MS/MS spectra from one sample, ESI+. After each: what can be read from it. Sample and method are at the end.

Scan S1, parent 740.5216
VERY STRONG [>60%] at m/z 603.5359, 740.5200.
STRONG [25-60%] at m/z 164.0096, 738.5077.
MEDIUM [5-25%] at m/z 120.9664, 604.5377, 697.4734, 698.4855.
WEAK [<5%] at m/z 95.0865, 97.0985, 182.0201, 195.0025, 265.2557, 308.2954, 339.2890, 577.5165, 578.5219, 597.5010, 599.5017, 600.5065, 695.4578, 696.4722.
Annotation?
Tentatively the lipid PE 34:1 (C39H76NO8P, [M+Na]+). This scan alone may not settle the call. Estimated probability 0.66. Elutes at 9.3 min.
Peak formulas, by exact mass: 95.0865 = C7H11+ | 164.0096 = C2H8NNaO4P+ | 195.0025 = C3H9NaO6P+ | 599.5017 = C37H68NaO4+ | 600.5065 = C33H72NNaO4P+ | 740.5200 = precursor

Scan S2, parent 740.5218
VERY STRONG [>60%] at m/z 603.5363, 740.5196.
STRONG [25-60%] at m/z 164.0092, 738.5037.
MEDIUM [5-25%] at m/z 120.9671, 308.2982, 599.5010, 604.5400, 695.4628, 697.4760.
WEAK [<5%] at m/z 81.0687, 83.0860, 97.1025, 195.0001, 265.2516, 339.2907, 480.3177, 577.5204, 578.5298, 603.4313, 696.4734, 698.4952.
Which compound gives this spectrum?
Tentatively the lipid PE 34:1 (C39H76NO8P, [M+Na]+). This scan alone may not settle the call. Estimated probability 0.69. Elutes at 9.3 min.
Peak formulas, by exact mass: 83.0860 = C6H11+ | 164.0092 = C2H8NNaO4P+ | 599.5010 = C37H68NaO4+ | 695.4628 = C37H69NaO8P+ loss of C2H7N | 697.4760 = C37H71NaO8P+ loss of C2H5N | 740.5196 = precursor

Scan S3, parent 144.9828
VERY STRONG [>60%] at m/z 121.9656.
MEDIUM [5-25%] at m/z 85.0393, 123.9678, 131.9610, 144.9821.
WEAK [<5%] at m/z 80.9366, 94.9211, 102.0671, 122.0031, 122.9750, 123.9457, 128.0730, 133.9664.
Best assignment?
Likely inorganic or metal-containing ion. Estimated probability 0.80. Elutes at 9.3 min.

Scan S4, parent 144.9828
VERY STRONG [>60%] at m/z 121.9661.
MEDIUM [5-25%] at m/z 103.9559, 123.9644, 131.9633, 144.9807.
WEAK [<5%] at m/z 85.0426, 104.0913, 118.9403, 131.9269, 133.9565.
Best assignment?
Likely inorganic or metal-containing ion. Estimated probability 0.80. Elutes at 9.3 min.

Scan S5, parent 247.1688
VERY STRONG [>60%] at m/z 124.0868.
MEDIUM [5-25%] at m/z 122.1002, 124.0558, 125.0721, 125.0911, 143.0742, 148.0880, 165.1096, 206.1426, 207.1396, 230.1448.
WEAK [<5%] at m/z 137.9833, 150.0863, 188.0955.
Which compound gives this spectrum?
Tentative composition C12H19N6+. This scan alone may not settle the call. Estimated probability 0.87. Elutes at 9.3 min.
Peak formulas, by exact mass: 124.0868 = C6H10N3+ | 148.0880 = C8H10N3+ loss of C4H9N3

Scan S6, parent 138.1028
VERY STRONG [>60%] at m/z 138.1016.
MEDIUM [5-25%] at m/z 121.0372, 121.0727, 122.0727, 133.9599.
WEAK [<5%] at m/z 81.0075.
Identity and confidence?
C7H12N3+; most likely C7H11N3 as [M+H]+. No structure assigned. Elutes at 9.4 min.

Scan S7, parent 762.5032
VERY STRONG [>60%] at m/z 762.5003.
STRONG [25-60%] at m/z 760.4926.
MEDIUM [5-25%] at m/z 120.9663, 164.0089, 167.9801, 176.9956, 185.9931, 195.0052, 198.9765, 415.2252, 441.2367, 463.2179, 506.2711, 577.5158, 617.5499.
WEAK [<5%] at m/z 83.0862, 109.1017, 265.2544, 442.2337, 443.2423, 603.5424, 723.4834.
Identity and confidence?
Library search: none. No confident formula. Low-mass fragments fit 109.1017 C8H13+, 83.0862 C6H11+. Elutes at 9.4 min.

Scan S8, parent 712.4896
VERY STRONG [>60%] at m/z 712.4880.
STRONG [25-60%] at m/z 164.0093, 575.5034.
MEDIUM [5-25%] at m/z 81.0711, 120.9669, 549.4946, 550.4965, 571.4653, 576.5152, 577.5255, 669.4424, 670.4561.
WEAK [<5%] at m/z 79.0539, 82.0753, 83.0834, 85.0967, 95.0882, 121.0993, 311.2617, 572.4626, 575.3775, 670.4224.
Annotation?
C37H72NNaO8P+; most likely C37H72NO8P as [M+Na]+. No structure assigned. Estimated probability 0.88. Elutes at 9.6 min.
Peak formulas, by exact mass: 79.0539 = C6H7+ | 164.0093 = C2H8NNaO4P+ | 575.5034 = C35H68NaO4+ | 576.5152 = C33H71NO4P+ | 712.4880 = precursor

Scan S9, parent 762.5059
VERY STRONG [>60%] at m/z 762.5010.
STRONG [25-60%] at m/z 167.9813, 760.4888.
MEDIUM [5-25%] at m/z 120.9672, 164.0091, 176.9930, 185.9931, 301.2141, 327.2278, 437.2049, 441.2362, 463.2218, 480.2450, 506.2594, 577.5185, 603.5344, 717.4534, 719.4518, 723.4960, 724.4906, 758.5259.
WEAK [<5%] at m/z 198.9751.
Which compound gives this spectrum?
Tentative composition C41H74NNaO8P+. The call may need more than this one scan. Elutes at 9.6 min.

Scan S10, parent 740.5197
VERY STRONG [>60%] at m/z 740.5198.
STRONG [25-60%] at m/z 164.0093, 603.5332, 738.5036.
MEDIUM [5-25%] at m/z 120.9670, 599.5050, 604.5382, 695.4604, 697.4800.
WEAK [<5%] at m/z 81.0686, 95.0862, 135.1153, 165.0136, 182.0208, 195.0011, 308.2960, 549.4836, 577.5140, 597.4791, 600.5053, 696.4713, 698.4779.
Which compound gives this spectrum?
Tentatively the lipid PE 34:1 (C39H76NO8P, [M+Na]+). This scan alone may not settle the call. Estimated probability 0.63. Elutes at 9.6 min.
Peak formulas, by exact mass: 95.0862 = C7H11+ | 164.0093 = C2H8NNaO4P+ | 308.2960 = C20H38NO+ | 603.5332 = C37H72NaO4+ | 695.4604 = C37H69NaO8P+ loss of C2H7N | 697.4800 = C37H71NaO8P+ loss of C2H5N | 698.4779 = C36H70NNaO8P+ loss of C3H6 | 740.5198 = precursor

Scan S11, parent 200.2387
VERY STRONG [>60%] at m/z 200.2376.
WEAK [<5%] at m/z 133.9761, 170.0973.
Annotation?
Tentative composition C13H30N+. This scan alone may not settle the call. Elutes at 9.6 min.

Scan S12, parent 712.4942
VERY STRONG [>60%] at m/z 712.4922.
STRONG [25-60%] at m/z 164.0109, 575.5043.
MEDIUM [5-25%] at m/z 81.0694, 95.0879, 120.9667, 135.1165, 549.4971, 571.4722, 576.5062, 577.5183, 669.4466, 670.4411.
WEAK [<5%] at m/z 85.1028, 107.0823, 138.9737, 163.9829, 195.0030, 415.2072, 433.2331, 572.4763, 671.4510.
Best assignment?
C37H72NNaO8P+; most likely C37H72NO8P as [M+Na]+. No structure assigned. Estimated probability 0.88. Elutes at 9.6 min.
Peak formulas, by exact mass: 81.0694 = C6H9+ | 135.1165 = C10H15+ | 195.0030 = C3H9NaO6P+ | 571.4722 = C35H64NaO4+ | 572.4763 = C31H68NNaO4P+ | 575.5043 = C35H68NaO4+ | 577.5183 = C35H70NaO4+ | 669.4466 = C35H67NaO8P+ loss of C2H5N | 670.4411 = C34H66NNaO8P+ loss of C3H6 | 712.4922 = precursor

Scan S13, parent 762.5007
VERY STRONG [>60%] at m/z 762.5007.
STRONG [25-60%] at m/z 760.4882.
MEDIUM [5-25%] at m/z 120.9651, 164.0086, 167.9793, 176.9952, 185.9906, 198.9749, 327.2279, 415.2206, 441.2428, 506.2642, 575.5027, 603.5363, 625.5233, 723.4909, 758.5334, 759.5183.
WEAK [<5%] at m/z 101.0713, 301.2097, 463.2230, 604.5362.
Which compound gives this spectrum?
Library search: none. No confident formula. Low-mass fragments fit 101.0713 C4H9N2O+. Elutes at 9.6 min.

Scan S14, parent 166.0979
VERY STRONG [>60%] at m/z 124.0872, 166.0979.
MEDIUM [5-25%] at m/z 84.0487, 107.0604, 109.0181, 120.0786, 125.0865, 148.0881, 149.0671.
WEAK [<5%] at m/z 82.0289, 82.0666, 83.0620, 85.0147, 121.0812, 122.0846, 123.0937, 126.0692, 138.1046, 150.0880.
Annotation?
C8H12N3O+; most likely C8H11N3O as [M+H]+. No structure assigned. This scan alone may not settle the call. Estimated probability 0.92. Elutes at 9.7 min.
Structure candidates for C8H11N3O [M+H]+, most likely first: 0.07 N-(2,5-dimethylpyrimidin-4-yl)acetamide, CC(=O)Nc1nc(C)ncc1C (in silico) | 0.03 N-(4,6-dimethylpyrimidin-2-yl)acetamide, CC(=O)Nc1nc(C)cc(C)n1 | 0.90 other
Peak formulas, by exact mass: 107.0604 = C6H7N2+ loss of C2H5NO | 124.0872 = C6H10N3+ loss of C2H2O | 148.0881 = C8H10N3+ loss of H2O | 166.0979 = precursor

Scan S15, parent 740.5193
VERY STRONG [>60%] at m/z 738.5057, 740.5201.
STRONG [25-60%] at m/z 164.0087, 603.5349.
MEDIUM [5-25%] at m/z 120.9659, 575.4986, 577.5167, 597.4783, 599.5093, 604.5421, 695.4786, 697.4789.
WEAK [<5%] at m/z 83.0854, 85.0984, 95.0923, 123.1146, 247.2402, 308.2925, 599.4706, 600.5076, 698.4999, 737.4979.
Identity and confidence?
Tentative composition C39H76NNaO8P+. Another ion of the same compound would help confirm this. Estimated probability 0.61. Elutes at 9.8 min.
Peak formulas, by exact mass: 83.0854 = C6H11+ | 164.0087 = C2H8NNaO4P+ | 308.2925 = C18H39NNaO+ | 599.4706 = C38H63O5+ | 600.5076 = C33H72NNaO4P+ | 603.5349 = C37H72NaO4+ | 604.5421 = C35H75NO4P+ | 697.4789 = C37H71NaO8P+ loss of C2H5N | 740.5201 = precursor

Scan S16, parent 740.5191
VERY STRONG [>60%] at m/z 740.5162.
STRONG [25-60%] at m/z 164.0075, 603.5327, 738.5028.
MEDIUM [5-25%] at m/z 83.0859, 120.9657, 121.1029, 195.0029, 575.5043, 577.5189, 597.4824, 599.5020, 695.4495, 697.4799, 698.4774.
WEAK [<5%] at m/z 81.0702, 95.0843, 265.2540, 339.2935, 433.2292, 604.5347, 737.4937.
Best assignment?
Tentative composition C39H76NNaO8P+. Another ion of the same compound would help confirm this. Estimated probability 0.53. Elutes at 9.8 min.
Peak formulas, by exact mass: 81.0702 = C6H9+ | 83.0859 = C6H11+ | 195.0029 = C3H9NaO6P+ | 265.2540 = C18H33O+ | 599.5020 = C37H68NaO4+ | 603.5327 = C37H72NaO4+ | 697.4799 = C37H71NaO8P+ loss of C2H5N | 698.4774 = C36H70NNaO8P+ loss of C3H6 | 740.5162 = precursor

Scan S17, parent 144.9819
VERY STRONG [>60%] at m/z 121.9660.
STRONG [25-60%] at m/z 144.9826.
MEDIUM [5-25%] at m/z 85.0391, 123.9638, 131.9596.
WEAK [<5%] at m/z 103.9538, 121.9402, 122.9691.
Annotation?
Likely inorganic or metal-containing ion. Estimated probability 0.80. Elutes at 9.8 min.

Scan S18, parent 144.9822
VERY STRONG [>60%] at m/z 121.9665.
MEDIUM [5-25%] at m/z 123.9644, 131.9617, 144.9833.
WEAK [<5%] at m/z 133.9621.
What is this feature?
Likely inorganic or metal-containing ion. Estimated probability 0.80. Elutes at 9.9 min.

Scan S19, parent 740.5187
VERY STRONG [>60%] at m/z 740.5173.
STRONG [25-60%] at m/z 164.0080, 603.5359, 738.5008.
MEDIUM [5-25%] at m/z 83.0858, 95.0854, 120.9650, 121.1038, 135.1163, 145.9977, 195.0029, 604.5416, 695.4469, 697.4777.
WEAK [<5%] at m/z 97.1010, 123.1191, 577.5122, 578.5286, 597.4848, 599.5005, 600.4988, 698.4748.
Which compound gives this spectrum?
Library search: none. No confident formula. Low-mass fragments fit 135.1163 C10H15+, 97.1010 C7H13+, 95.0854 C7H11+, 83.0858 C6H11+. Elutes at 9.9 min.

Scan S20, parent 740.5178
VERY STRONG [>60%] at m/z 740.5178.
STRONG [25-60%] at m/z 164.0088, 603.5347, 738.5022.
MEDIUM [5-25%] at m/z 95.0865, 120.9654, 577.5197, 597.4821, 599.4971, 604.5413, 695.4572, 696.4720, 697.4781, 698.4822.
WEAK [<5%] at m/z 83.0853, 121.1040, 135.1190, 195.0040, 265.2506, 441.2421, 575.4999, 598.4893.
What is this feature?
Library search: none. No confident formula. Losses from the precursor: C2H7N to 695.4572, C2H8NO4P to 599.4971. Low-mass fragments fit 95.0865 C7H11+, 83.0853 C6H11+. Elutes at 9.9 min.

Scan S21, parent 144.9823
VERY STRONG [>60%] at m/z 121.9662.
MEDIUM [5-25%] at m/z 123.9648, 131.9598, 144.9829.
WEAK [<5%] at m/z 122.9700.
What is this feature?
Likely inorganic or metal-containing ion. Estimated probability 0.80. Elutes at 9.9 min.

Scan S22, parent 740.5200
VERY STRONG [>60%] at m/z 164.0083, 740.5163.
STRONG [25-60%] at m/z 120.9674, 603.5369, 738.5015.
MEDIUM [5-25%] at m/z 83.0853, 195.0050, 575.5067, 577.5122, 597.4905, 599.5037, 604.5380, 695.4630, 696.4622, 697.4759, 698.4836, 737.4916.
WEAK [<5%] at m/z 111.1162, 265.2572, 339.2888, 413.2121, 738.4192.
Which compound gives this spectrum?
Tentatively the lipid PE 34:1 (C39H76NO8P, [M+Na]+). Another ion of the same compound would help confirm this. Estimated probability 0.68. Elutes at 9.9 min.
Peak formulas, by exact mass: 83.0853 = C6H11+ | 111.1162 = C8H15+ | 164.0083 = C2H8NNaO4P+ | 575.5067 = C37H67O4+ | 599.5037 = C37H68NaO4+ | 695.4630 = C37H69NaO8P+ loss of C2H7N | 696.4622 = C36H68NNaO8P+ loss of C3H8 | 697.4759 = C37H71NaO8P+ loss of C2H5N | 740.5163 = precursor

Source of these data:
Organism or sample type: Escherichia coli
Instrument: maXis 4G
Preparation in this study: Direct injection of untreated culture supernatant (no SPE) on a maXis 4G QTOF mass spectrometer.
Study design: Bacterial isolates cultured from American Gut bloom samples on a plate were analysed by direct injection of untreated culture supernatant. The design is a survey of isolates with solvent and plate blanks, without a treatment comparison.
Extract: untreated, no SPE
Method: direct injection, maXis 4G
Material: culture supernatant
Setting: American Gut bloom isolates
Data set: AMG Bloom Attack untreated supernatant
